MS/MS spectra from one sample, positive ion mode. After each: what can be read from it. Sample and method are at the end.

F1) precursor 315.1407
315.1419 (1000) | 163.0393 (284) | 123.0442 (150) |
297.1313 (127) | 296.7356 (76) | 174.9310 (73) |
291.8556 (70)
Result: Losses from the precursor: H2O to 297.1313. Tentative formulas, best first: C13H24NaO7+ (score 0.51, explains 61%). The first would be C13H24O7 as [M+Na]+. Assuming C13H24NaO7+: peaks explained: 297.1313 C13H22NaO6+, 163.0393 C9H7O3+, 123.0442 C7H7O2+. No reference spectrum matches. tR 0.6 min.

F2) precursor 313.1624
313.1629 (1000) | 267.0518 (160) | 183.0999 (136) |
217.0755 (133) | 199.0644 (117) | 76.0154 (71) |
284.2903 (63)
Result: Tentative composition C14H26NaO6+. This scan alone may not settle the call. tR 0.7 min.

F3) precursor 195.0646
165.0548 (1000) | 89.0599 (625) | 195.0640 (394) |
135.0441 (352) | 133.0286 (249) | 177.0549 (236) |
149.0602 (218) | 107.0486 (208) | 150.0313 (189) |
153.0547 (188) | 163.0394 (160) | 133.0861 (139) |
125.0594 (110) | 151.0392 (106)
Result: Likely formula C10H10O4 ([M+H]+, ion C10H11O4+). Estimated probability 0.79. tR 0.7 min.
Annotated peaks: 107.0486 = C7H7O+ (loss of C3H4O3); 125.0594 = C7H9O2+ (loss of C3H2O2); 133.0286 = C8H5O2+ (loss of C2H6O2); 135.0441 = C8H7O2+ (loss of C2H4O2); 149.0602 = C9H9O2+ (loss of CH2O2); 150.0313 = C8H6O3+•; 151.0392 = C8H7O3+ (loss of C2H4O); 153.0547 = C8H9O3+ (loss of C2H2O); 163.0394 = C9H7O3+ (loss of CH4O); 165.0548 = C9H9O3+ (loss of CH2O); 177.0549 = C10H9O3+ (loss of H2O); 195.0640 = precursor

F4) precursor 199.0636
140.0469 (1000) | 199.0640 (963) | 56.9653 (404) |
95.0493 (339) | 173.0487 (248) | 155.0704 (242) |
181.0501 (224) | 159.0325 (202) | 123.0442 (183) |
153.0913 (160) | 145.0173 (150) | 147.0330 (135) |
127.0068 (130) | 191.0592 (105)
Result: Fragments with one fitting formula: 95.0493 C6H7O+. No confident formula. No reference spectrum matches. tR 0.8 min.

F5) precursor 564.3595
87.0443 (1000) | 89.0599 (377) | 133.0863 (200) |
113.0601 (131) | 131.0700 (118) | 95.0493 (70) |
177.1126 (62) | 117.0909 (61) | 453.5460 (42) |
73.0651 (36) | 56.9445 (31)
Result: [M+NH4]+ of C24H50O13, probably dodecaethylene glycol, OCCOCCOCCOCCOCCOCCOCCOCCOCCOCCOCCOCCO. Class: Organooxygen compounds. Estimated probability 0.86. tR 2.6 min.
Candidates for C24H50O13 [M+NH4]+, with the chance of each: dodecaethylene glycol, OCCOCCOCCOCCOCCOCCOCCOCCOCCOCCOCCOCCO: 0.86; none of these: 0.14
Annotated peaks: 87.0443 = C4H7O2+; 89.0599 = C4H9O2+ from *CCOCCO; 95.0493 = C6H7O+; 113.0601 = C6H9O2+; 117.0909 = C6H13O2+; 131.0700 = C6H11O3+; 133.0863 = C6H13O3+ from *CCOCCOCCO; 177.1126 = C8H17O4+ from *CCOCCOCCOCCO

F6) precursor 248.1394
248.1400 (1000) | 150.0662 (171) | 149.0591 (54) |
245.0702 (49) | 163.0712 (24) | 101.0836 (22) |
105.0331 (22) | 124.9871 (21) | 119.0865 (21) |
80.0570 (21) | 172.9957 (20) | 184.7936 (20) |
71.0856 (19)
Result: Tentative composition C13H18N3O2+. This scan alone may not settle the call. Estimated probability 0.71. tR 3.0 min.
Annotated peaks: 71.0856 = C5H11+; 105.0331 = C7H5O+; 119.0865 = C9H11+; 149.0591 = C9H9O2+ (loss of C4H9N3); 150.0662 = C7H8N3O+ (loss of C6H10O); 248.1400 = precursor

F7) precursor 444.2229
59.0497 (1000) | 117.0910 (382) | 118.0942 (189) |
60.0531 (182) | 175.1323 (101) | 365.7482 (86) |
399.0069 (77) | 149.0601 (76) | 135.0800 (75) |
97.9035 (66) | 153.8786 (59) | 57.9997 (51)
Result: Tentative formulas, best first: C21H34NO9+ (score 0.57, explains 47%). The first would be C21H30O9 as [M+NH4]+. Assuming C21H34NO9+: peaks explained: 175.1323 C9H19O3+, 149.0601 C9H9O2+, 135.0800 C9H11O+, 117.0910 C6H13O2+, 59.0497 C3H7O+. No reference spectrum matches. tR 3.7 min.

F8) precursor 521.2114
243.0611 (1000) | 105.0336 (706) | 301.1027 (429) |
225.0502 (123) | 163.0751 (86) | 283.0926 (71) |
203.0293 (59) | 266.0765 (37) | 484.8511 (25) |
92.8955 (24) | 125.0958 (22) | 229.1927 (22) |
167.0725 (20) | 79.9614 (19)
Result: Tentative formulas, best first: C23H34N2NaO10+ (score 0.26, explains 82%). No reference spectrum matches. tR 3.8 min.

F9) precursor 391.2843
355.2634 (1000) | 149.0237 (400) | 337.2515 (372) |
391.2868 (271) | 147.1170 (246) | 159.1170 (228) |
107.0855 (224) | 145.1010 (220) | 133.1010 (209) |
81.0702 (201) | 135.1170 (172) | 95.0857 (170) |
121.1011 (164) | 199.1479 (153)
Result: Likely formula C24H38O4 ([M+H]+, ion C24H39O4+). Class: Steroids and steroid derivatives. Estimated probability 0.74. tR 4.5 min.
Candidates for C24H38O4 [M+H]+, with the chance of each: 3beta,7beta-Dihydroxychol-5-en-24-oic Acid, CC(CCC(=O)O)C1CCC2C3C(O)C=C4CC(O)CCC4(C)C3CCC12C: 0.05; 3beta,6beta-Dihydroxychol-4-en-24-oic Acid, CC(CCC(=O)O)C1CCC2C3CC(O)C4=CC(O)CCC4(C)C3CCC12C: 0.04; 3beta-Hydroxy-11-oxo-5beta-cholan-24-oic Acid, CC(CCC(=O)O)C1CCC2C3CCC4CC(O)CCC4(C)C3C(=O)CC12C: 0.04; none of these: 0.87
Annotated peaks: 81.0702 = C6H9+; 95.0857 = C7H11+; 107.0855 = C8H11+; 121.1011 = C9H13+; 133.1010 = C10H13+; 135.1170 = C10H15+; 145.1010 = C11H13+; 147.1170 = C11H15+; 149.0237 = C8H5O3+; 159.1170 = C12H15+; 199.1479 = C15H19+; 355.2634 = C24H35O2+ (loss of 2 H2O); 391.2868 = precursor

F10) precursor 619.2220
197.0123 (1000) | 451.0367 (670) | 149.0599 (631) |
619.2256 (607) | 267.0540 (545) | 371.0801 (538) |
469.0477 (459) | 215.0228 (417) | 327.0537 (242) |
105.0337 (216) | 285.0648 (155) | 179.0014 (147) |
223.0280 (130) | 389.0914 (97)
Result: No confident formula. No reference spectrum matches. tR 4.9 min.

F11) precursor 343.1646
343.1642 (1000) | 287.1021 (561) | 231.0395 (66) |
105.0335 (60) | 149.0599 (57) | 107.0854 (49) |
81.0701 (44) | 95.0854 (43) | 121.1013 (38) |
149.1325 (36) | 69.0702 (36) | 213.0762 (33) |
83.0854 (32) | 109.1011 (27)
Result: Losses from the precursor: C4H8 to 287.1021. Fragments with one fitting formula: 149.1325 C11H17+, 121.1013 C9H13+, 107.0854 C8H11+, 95.0854 C7H11+, 83.0854 C6H11+, 81.0701 C6H9+, 69.0702 C5H9+. Tentative formulas, best first: C19H23N2O4+ (score 0.20, explains 96%); C15H29NaO5P+ (score 0.10, explains 100%). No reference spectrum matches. tR 5.0 min.

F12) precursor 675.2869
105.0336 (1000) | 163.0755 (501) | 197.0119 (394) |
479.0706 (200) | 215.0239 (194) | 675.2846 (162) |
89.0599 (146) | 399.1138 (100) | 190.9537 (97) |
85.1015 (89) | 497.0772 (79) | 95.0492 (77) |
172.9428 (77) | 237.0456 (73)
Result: Fragments with one fitting formula: 95.0492 C6H7O+, 89.0599 C4H9O2+, 85.1015 C6H13+. No confident formula. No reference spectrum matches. tR 5.3 min.

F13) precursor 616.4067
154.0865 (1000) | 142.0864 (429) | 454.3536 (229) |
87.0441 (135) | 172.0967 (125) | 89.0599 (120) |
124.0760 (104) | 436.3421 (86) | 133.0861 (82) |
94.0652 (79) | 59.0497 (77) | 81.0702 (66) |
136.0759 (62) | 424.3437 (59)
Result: Losses from the precursor: C6H10O5 to 454.3536. Tentative formulas, best first: C32H58NO10+ (score 0.52, explains 97%). Assuming C32H58NO10+: fragment formulas: 454.3536 C26H48NO5+, 436.3421 C26H46NO4+, 424.3437 C25H46NO4+, 172.0967 C8H14NO3+, 154.0865 C8H12NO2+, 133.0861 C6H13O3+, 89.0599 C4H9O2+, 87.0441 C4H7O2+, 81.0702 C6H9+, 59.0497 C3H7O+. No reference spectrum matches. tR 5.4 min.

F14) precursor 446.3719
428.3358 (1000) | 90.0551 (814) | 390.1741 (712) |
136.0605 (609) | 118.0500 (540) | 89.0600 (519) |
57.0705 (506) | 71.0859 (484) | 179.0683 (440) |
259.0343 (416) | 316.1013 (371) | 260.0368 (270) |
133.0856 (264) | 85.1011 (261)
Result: Fragments with one fitting formula: 133.0856 C6H13O3+, 118.0500 C4H8NO3+, 90.0551 C3H8NO2+, 89.0600 C4H9O2+, 85.1011 C6H13+, 71.0859 C5H11+. No confident formula. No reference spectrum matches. tR 5.9 min.

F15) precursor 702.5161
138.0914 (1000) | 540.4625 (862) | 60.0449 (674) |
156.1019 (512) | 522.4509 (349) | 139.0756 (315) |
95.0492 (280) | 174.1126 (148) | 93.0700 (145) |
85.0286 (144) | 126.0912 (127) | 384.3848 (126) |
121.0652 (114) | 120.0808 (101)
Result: Losses from the precursor: C6H10O5 to 540.4625. Tentative formulas, best first: C38H72NO10+ (score 0.76, explains 100%). Assuming C38H72NO10+: peaks explained: 540.4625 C32H62NO5+, 522.4509 C32H60NO4+, 384.3848 C24H50NO2+, 174.1126 C8H16NO3+, 156.1019 C8H14NO2+, 139.0756 C8H11O2+, 138.0914 C8H12NO+, 126.0912 C7H12NO+, 121.0652 C8H9O+, 120.0808 C8H10N+, 95.0492 C6H7O+, 93.0700 C7H9+, 85.0286 C4H5O2+, 60.0449 C2H6NO+. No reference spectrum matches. tR 7.0 min.

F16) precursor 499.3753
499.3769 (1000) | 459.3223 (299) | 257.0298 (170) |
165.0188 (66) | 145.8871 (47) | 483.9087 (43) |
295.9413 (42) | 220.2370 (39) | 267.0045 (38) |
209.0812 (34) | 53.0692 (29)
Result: Tentative composition C30H52NaO4+. This ion alone may not settle the call. tR 7.0 min.

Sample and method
Source: Homo sapiens
MS platform: Q Exactive
Study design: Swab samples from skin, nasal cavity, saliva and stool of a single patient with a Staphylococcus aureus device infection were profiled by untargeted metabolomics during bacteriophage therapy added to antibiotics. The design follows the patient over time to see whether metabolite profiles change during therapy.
Time: day 11
Material: feces swab
Method: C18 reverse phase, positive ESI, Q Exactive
Treatment: bacteriophage therapy with antibiotics
Clinical group: Staphylococcus aureus device infection
Extract: ethanol-water (9:1)
Study: Bacteriophage
Keywords: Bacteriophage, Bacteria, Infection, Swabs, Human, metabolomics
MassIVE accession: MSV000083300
